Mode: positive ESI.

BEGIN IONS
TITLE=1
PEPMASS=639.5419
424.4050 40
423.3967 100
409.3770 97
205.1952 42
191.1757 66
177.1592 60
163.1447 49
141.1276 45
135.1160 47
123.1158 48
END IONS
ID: No confident formula. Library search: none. Observed at 1053 s.

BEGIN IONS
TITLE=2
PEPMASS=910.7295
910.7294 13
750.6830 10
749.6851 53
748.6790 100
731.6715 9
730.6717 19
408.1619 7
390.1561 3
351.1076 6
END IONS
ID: Mass differences fit C6H10O5 to 748.6790, C6H12O6 to 730.6717. No confident formula. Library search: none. Observed at 1061 s.

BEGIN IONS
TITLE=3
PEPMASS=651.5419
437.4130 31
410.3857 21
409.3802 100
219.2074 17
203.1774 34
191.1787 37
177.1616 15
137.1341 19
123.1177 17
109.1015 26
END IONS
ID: Small ions: 123.1177 C9H15+, 109.1015 C8H13+. No confident formula. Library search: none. Observed at 1066 s.

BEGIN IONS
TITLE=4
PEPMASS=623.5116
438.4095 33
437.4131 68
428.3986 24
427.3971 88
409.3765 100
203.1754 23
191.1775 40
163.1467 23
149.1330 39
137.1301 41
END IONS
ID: Small ions: 149.1330 C11H17+. No confident formula. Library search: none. Observed at 1072 s.

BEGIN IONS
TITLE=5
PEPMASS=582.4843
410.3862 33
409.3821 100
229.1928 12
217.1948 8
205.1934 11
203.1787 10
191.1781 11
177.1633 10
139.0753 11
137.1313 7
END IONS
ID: Tentative formulas, best first: C38H64NO3+ (97% of fragment height). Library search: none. Observed at 1082 s.

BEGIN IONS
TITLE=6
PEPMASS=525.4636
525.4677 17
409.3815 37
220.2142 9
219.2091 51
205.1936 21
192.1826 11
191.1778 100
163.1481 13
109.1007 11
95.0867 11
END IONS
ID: Tentative composition C36H61O2+. (p = 0.57). Observed at 1082 s.
Chance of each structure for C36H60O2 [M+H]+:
  CCCCCC(=O)OC1CCC2(C)C(CCC3(C)C2CC=C2C4CC(C)(C)CCC4(C)CCC23C)C1(C)C (13%)
  Cynanester A, C=C(C)C1CCC2(C)CCC3(C)C(CCC4C5(C)CCC(OC(=O)CCCCC)C(C)(C)C5CCC43C)C12 (8%)
  CCCCCC(=O)OC1CCC2(C)C(CCC3(C)C2CC=C2C4C(C)C(C)CCC4(C)CCC23C)C1(C)C (6%)
  none of these (73%)
Fragment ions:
  m/z 95.0867 C7H11+
  m/z 109.1007 C8H13+
  m/z 163.1481 C12H19+
  m/z 191.1778 C14H23+
  m/z 205.1936 C15H25+
  m/z 219.2091 C16H27+
  m/z 409.3815 C30H49+
  m/z 525.4677 C36H61O2+ precursor

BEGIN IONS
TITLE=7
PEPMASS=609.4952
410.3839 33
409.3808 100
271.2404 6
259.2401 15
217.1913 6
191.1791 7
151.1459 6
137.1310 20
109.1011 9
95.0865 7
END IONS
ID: Tentative composition C40H65O4+. This scan alone may not settle the call. (p = 0.65). Observed at 1101 s.
Fragment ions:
  m/z 95.0865 C7H11+
  m/z 109.1011 C8H13+
  m/z 137.1310 C10H17+
  m/z 191.1791 C14H23+
  m/z 259.2401 C19H31+
  m/z 271.2404 C20H31+
  m/z 409.3808 C30H49+

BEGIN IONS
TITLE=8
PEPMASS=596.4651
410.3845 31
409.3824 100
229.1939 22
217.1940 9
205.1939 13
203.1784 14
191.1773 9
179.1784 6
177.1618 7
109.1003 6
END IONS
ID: Tentative composition C38H62NO4+. This scan alone may not settle the call. (p = 0.70). Observed at 1105 s.
Fragment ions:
  m/z 109.1003 C8H13+
  m/z 177.1618 C13H21+
  m/z 179.1784 C13H23+
  m/z 191.1773 C14H23+
  m/z 203.1784 C15H23+
  m/z 205.1939 C15H25+
  m/z 217.1940 C16H25+
  m/z 229.1939 C17H25+
  m/z 409.3824 C30H49+

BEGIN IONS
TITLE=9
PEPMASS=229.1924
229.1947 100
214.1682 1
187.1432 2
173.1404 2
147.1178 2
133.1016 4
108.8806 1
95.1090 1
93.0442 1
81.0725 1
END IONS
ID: Tentative formulas, best first: C12H25N2O2+ (51% of fragment height). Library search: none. Observed at 1108 s.

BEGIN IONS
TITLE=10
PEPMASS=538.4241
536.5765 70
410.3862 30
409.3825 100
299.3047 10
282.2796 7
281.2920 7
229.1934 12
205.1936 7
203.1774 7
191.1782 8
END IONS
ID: Tentative composition C35H56NO3+. (p = 0.57). Observed at 1112 s.
Fragment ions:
  m/z 191.1782 C14H23+
  m/z 203.1774 C15H23+
  m/z 205.1936 C15H25+
  m/z 229.1934 C17H25+
  m/z 282.2796 C18H36NO+
  m/z 409.3825 C30H49+

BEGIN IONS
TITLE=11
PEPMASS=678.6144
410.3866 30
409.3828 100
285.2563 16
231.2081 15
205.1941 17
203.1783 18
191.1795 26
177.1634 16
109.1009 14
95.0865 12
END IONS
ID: Tentative composition C46H80NO2+. (p = 0.56). Observed at 1112 s.
Fragment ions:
  m/z 95.0865 C7H11+
  m/z 109.1009 C8H13+
  m/z 177.1634 C13H21+
  m/z 191.1795 C14H23+
  m/z 203.1783 C15H23+
  m/z 205.1941 C15H25+
  m/z 231.2081 C17H27+
  m/z 285.2563 C21H33+
  m/z 409.3828 C30H49+

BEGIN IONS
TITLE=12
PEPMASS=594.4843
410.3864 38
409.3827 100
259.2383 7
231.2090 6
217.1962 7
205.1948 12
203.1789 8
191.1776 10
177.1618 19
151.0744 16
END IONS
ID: Tentative composition C39H64NO3+. This scan alone may not settle the call. (p = 0.72). Observed at 1112 s.
Fragment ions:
  m/z 151.0744 C9H11O2+
  m/z 177.1618 C13H21+
  m/z 191.1776 C14H23+
  m/z 203.1789 C15H23+
  m/z 205.1948 C15H25+
  m/z 217.1962 C16H25+
  m/z 231.2090 C17H27+
  m/z 409.3827 C30H49+

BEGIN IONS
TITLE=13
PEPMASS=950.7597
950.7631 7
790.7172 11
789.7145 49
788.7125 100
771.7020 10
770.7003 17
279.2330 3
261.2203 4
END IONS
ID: A weak lead: HexCer 50:4;O4, C56H103NO10, [M+H]+. (p = 0.68). Observed at 1121 s.
Fragment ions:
  m/z 770.7003 C50H92NO4+
  m/z 788.7125 C50H94NO5+
  m/z 950.7631 C56H104NO10+ precursor

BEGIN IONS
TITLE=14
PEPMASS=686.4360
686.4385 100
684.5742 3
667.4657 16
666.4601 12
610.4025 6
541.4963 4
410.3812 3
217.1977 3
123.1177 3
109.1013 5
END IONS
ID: Small ions: 123.1177 C9H15+. No confident formula. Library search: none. Observed at 1123 s.

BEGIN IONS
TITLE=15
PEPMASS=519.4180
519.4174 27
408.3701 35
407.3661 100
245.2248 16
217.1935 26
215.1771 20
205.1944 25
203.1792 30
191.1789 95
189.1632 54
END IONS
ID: Tentative formulas, best first: C31H55N2O4+ (96% of fragment height). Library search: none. Observed at 1124 s.

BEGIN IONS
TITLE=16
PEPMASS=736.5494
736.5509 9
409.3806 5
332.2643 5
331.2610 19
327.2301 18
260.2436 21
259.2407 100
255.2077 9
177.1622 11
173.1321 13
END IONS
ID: Tentative formulas, best first: C41H74N3O8+ (98% of fragment height). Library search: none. Observed at 1125 s.

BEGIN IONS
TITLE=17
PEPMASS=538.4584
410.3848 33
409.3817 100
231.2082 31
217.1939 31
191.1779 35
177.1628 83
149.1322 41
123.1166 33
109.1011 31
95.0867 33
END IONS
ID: Small ions: 95.0867 C7H11+. Tentative formulas, best first: C36H60NO2+ (91% of fragment height). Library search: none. Observed at 1131 s.

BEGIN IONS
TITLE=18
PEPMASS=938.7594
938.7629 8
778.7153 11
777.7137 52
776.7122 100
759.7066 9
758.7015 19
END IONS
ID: Mass differences fit C6H10O5 to 776.7122, C6H12O6 to 758.7015. No confident formula. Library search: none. Observed at 1139 s.

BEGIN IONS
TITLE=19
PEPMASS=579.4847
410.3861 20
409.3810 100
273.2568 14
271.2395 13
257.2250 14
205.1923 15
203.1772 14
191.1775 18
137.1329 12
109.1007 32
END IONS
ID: Small ions: 137.1329 C10H17+. Tentative formulas, best first: C38H63N2O2+ (100% of fragment height). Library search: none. Observed at 1139 s.

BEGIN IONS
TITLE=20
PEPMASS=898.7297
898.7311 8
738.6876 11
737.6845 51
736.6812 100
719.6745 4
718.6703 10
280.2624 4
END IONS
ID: A weak lead: HexCer 46:2;O4, C52H99NO10, [M+H]+. (p = 0.50). Observed at 1164 s.
Fragment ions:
  m/z 718.6703 C46H88NO4+
  m/z 736.6812 C46H90NO5+
  m/z 737.6845 C50H89O3+
  m/z 898.7311 C52H100NO10+ precursor

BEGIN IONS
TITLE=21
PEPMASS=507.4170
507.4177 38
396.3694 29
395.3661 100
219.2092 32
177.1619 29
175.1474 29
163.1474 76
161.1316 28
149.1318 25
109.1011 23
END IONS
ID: Tentative composition C33H56NaO2+. Another ion of the same compound would help confirm this. (p = 0.72). Observed at 1167 s.
Fragment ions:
  m/z 109.1011 C8H13+
  m/z 149.1318 C11H17+
  m/z 163.1474 C12H19+
  m/z 507.4177 C33H56NaO2+ precursor

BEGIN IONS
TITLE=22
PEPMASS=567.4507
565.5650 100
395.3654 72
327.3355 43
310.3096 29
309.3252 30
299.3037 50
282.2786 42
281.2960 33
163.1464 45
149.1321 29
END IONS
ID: No confident formula. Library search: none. Observed at 1168 s.

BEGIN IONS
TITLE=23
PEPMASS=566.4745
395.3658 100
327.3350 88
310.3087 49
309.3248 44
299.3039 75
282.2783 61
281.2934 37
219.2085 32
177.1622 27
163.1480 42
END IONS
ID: No confident formula. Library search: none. Observed at 1169 s.

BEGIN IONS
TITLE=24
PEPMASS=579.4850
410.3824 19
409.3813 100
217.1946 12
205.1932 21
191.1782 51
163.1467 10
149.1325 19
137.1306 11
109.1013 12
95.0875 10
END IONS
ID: Tentative formulas, best first: C38H63N2O2+ (93% of fragment height). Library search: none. Observed at 1188 s.

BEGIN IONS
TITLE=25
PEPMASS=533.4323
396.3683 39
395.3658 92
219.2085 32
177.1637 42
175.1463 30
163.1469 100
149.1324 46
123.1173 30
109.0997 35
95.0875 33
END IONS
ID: Tentative composition C32H62KO3+. Another ion of the same compound would help confirm this. (p = 0.54). Observed at 1188 s.
Fragment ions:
  m/z 109.0997 C8H13+
  m/z 123.1173 C9H15+
  m/z 149.1324 C11H17+
  m/z 163.1469 C12H19+
  m/z 175.1463 C13H19+
  m/z 177.1637 C13H21+
  m/z 219.2085 C16H27+

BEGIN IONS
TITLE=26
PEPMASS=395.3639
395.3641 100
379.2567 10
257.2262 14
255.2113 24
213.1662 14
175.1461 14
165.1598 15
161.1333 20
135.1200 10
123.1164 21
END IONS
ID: Tentative composition C29H47+. (p = 0.68). Observed at 1188 s.
Fragment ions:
  m/z 123.1164 C9H15+
  m/z 161.1333 C12H17+
  m/z 175.1461 C13H19+
  m/z 255.2113 C19H27+
  m/z 257.2262 C19H29+
  m/z 395.3641 C29H47+ precursor

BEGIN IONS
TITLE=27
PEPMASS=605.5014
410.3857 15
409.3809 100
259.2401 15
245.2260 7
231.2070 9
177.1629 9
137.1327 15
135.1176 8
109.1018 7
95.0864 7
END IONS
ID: Small ions: 137.1327 C10H17+, 135.1176 C10H15+, 109.1018 C8H13+, 95.0864 C7H11+. Tentative formulas, best first: C40H65N2O2+ (100% of fragment height). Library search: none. Observed at 1190 s.

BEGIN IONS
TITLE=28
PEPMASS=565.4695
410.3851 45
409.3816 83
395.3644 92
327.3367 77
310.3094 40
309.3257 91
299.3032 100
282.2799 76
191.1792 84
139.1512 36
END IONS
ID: No confident formula. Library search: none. Observed at 1195 s.

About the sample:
Source given for the study: eudicotyledons
Mass spectrometer: Maxis II q-TOF
Preparation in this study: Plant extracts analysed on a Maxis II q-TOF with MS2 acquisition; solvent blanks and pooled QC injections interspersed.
Material: main branch
Title: Various plant parts
Tags: Euphorbia, LC-MS
